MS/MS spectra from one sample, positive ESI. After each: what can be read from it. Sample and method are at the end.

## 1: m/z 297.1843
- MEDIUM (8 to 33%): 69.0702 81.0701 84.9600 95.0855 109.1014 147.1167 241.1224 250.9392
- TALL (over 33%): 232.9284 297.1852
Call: Tentative composition C20H25O2+. RT 6.1 min.
Peak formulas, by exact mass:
- 69.0702 C5H9+
- 81.0701 C6H9+
- 95.0855 C7H11+
- 109.1014 C8H13+
- 147.1167 C11H15+
- 241.1224 C16H17O2+
- 297.1852 precursor

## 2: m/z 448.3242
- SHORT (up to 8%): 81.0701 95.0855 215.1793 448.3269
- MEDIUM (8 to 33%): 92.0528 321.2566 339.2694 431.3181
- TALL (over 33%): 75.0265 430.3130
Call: Tentative composition C27H46NO2S+. RT 6.0 min.
Peak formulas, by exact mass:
- 75.0265 C3H7S+
- 81.0701 C6H9+
- 92.0528 C3H10NS+
- 95.0855 C7H11+
- 215.1793 C16H23+
- 321.2566 C24H33+
- 339.2694 C24H35O+
- 430.3130 C27H44NOS+
- 448.3269 precursor

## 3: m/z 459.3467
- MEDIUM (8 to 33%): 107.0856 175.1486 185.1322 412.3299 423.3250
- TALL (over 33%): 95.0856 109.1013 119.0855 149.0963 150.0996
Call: Ion C29H47O4+, likely [M+H]+ of C29H46O4; structure open. Class: Prenol lipids. A better scan would help confirm this. RT 6.1 min.
Peak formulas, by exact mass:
- 95.0856 C7H11+
- 107.0856 C8H11+
- 109.1013 C8H13+
- 119.0855 C9H11+
- 149.0963 C10H13O+
- 175.1486 C13H19+
- 185.1322 C14H17+
- 423.3250 C29H43O2+

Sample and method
Organism or sample type: Mus musculus
MS platform: Q Exactive
Method: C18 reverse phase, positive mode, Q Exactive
Strain: C57BL/6N
Material: stool
Treatment: MV
Latitude and longitude as deposited: 42.06 N, 87.67 W
Time: pre sleep deprivation
Sleep: sleep deprivation
Extract: methanol-water (1:1)
Project: ONR Primary - Stool
Repository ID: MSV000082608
